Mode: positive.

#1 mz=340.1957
**30-100%** 87.0446 [C4H7O2+]	103.0394 [C4H7O3+]
**10-30%** 89.0602 [C4H9O2+]	133.0860 [C6H13O3+]	340.2005 [C14H30NO8+ (precursor)]
**0-10%** 103.0757 [C5H11O2+]	131.0704 [C6H11O3+]	147.0652 [C6H11O4+ loss of C8H19NO4]	325.1853	177.1121 [C8H17O4+ loss of C6H13NO4]	207.1222	235.1169	175.0970	99.0444
What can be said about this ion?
C14H30NO8+; most likely C14H26O8 as [M+NH4]+. No structure assigned. Observed at 2.2 min.
Ranked candidates for C14H26O8 [M+NH4]+: 35% 1,4,7,10,13,16,19-heptaoxacyclohenicosan-2-one, O=C1COCCOCCOCCOCCOCCOCCO1; 65% none of these

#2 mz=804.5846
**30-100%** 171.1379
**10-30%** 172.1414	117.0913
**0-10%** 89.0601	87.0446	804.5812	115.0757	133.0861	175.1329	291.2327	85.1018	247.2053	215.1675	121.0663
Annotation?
Low-mass fragments fit 171.1379 C10H19O2+, 117.0913 C6H13O2+, 115.0757 C6H11O2+, 89.0601 C4H9O2+, 87.0446 C4H7O2+. Formula: undetermined. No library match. Observed at 6.0 min.

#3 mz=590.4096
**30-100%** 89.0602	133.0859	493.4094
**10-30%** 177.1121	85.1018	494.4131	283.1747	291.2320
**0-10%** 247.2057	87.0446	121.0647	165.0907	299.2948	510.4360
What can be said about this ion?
Low-mass fragments fit 133.0859 C6H13O3+, 121.0647 C8H9O+, 89.0602 C4H9O2+, 87.0446 C4H7O2+, 85.1018 C6H13+. Possible markers: 133.0859 (polyethylene glycol unit), 89.0602 (polyethylene glycol unit). Formula: undetermined. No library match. Observed at 6.3 min.

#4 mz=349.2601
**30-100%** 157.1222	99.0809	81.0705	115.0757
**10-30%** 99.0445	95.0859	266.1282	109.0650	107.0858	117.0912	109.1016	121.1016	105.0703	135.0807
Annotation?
Low-mass fragments fit 157.1222 C9H17O2+, 121.1016 C9H13+, 117.0912 C6H13O2+, 115.0757 C6H11O2+, 109.1016 C8H13+, 109.0650 C7H9O+, 107.0858 C8H11+, 105.0703 C8H9+, 99.0809 C6H11O+, 99.0445 C5H7O2+, 95.0859 C7H11+, 81.0705 C6H9+. Candidate ion formulas, none certain: C19H33N4O2+, score 0.08. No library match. Observed at 4.2 min.

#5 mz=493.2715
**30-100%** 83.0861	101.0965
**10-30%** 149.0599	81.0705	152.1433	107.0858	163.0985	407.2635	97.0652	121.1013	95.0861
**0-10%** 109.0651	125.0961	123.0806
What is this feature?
Low-mass fragments fit 152.1433 C10H18N+, 121.1013 C9H13+, 109.0651 C7H9O+, 107.0858 C8H11+, 101.0965 C6H13O+, 97.0652 C6H9O+, 95.0861 C7H11+, 83.0861 C6H11+, 81.0705 C6H9+. Formula: undetermined. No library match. Observed at 4.8 min.

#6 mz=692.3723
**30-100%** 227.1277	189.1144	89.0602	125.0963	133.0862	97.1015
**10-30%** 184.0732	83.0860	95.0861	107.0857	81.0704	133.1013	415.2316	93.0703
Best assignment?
Low-mass fragments fit 133.1013 C10H13+, 133.0862 C6H13O3+, 107.0857 C8H11+, 97.1015 C7H13+, 95.0861 C7H11+, 93.0703 C7H9+, 89.0602 C4H9O2+, 83.0860 C6H11+, 81.0704 C6H9+. Possible markers: 133.0862 (polyethylene glycol unit), 89.0602 (polyethylene glycol unit). Formula: undetermined. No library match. Observed at 4.8 min.

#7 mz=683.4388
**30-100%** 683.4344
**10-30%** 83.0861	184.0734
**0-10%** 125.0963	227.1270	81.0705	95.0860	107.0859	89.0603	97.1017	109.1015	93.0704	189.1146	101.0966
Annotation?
Low-mass fragments fit 109.1015 C8H13+, 107.0859 C8H11+, 101.0966 C6H13O+, 97.1017 C7H13+, 95.0860 C7H11+, 93.0704 C7H9+, 89.0603 C4H9O2+, 83.0861 C6H11+, 81.0705 C6H9+. Possible markers: 89.0603 (polyethylene glycol unit). Formula: undetermined. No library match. Observed at 5.2 min.

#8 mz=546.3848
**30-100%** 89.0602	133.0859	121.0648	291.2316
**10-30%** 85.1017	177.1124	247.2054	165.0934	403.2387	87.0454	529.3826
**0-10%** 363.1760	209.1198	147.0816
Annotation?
Low-mass fragments fit 133.0859 C6H13O3+, 121.0648 C8H9O+, 89.0602 C4H9O2+, 85.1017 C6H13+. Possible markers: 133.0859 (polyethylene glycol unit), 89.0602 (polyethylene glycol unit). Formula: undetermined. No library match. Observed at 6.4 min.

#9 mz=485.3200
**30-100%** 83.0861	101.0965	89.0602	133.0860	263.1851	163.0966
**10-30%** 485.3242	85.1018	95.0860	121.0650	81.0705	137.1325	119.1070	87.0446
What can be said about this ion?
Low-mass fragments fit 163.0966 C7H15O4+, 137.1325 C10H17+, 133.0860 C6H13O3+, 121.0650 C8H9O+, 119.1070 C6H15O2+, 101.0965 C6H13O+, 95.0860 C7H11+, 89.0602 C4H9O2+, 87.0446 C4H7O2+, 85.1018 C6H13+, 83.0861 C6H11+, 81.0705 C6H9+. Possible markers: 133.0860 (polyethylene glycol unit), 89.0602 (polyethylene glycol unit). Candidate ion formulas, none certain: C25H45N2O7+, score 0.09. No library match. Observed at 5.3 min.

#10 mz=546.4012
**30-100%** 89.0602	133.0861	121.0650 [C8H9O+]
**10-30%** 291.2311	247.2059 [C17H27O+]	85.1024	165.0933	529.3807	403.2413	177.1148
**0-10%** 87.0450 [C4H7O2+]	343.2254	147.0819	292.2375
What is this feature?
[M+NH4]+ of C29H52O8; a weak lead is CCCCCCCCCc1ccc(OCCOCCOCCOCCOCCOCCOCCO)cc1 or something close to it. Likely class: Benzene and substituted derivatives. Observed at 7.6 min.
Ranked candidates for C29H52O8 [M+NH4]+: 22% CCCCCCCCCc1ccc(OCCOCCOCCOCCOCCOCCOCCO)cc1; 18% CCCCCCC(C)(C)c1ccc(OCCOCCOCCOCCOCCOCCOCCO)cc1; 60% none of these

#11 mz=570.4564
**30-100%** 89.0602 [C4H9O2+]	133.0858 [C6H13O3+]
**10-30%** 85.1024	553.4381	177.1132 [C8H17O4+]	371.2316
**0-10%** 90.0640	335.1979	518.1275	199.2264	221.1404	198.0123	87.0452	294.3127
What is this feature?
Tentative composition C29H64NO9+. The call may need more than this one scan. Observed at 7.6 min.

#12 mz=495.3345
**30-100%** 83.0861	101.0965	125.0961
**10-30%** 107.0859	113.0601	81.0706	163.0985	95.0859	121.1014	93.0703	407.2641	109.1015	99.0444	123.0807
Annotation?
Low-mass fragments fit 121.1014 C9H13+, 113.0601 C6H9O2+, 109.1015 C8H13+, 107.0859 C8H11+, 101.0965 C6H13O+, 99.0444 C5H7O2+, 95.0859 C7H11+, 93.0703 C7H9+, 83.0861 C6H11+, 81.0706 C6H9+. Candidate ion formulas, none certain: C25H51O7S+, score 0.28. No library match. Observed at 4.7 min.

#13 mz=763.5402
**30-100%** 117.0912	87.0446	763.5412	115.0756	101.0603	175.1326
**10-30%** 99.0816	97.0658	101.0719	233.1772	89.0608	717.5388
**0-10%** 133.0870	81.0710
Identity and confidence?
Low-mass fragments fit 117.0912 C6H13O2+, 115.0756 C6H11O2+, 101.0603 C5H9O2+, 87.0446 C4H7O2+. Formula: undetermined. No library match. Observed at 7.0 min.

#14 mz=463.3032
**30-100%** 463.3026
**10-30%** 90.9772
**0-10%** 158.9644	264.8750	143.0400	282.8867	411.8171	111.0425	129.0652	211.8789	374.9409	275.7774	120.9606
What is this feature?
Tentative composition C25H44NaO6+. Another ion of the same compound would help confirm this. Observed at 7.6 min.

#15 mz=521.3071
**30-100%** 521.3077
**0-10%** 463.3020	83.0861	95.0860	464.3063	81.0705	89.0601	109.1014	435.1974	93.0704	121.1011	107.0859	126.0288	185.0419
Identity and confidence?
Low-mass fragments fit 121.1011 C9H13+, 109.1014 C8H13+, 107.0859 C8H11+, 95.0860 C7H11+, 93.0704 C7H9+, 89.0601 C4H9O2+, 83.0861 C6H11+, 81.0705 C6H9+. Possible markers: 89.0601 (polyethylene glycol unit). Candidate ion formulas, none certain: C27H46NaO8+, score 0.10. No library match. Observed at 5.5 min.

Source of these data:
Listed for the study as a whole: Homo sapiens, environmental samples
MS platform: Orbitrap (Q-Exactive)
Preparation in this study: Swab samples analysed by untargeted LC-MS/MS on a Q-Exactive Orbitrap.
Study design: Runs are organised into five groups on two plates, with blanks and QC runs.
Material: swab
Repository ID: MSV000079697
